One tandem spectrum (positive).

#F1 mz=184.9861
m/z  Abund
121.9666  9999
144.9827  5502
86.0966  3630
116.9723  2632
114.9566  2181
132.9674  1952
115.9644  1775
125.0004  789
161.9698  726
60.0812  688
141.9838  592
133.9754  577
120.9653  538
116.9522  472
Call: Reads as inorganic or metal-containing ion. Elutes at 351 s.

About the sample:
Sample origin: Mus musculus
Instrument: Q Exactive
Preparation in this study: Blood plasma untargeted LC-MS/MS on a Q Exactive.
Material: blood plasma
Time: 10 weeks
Title: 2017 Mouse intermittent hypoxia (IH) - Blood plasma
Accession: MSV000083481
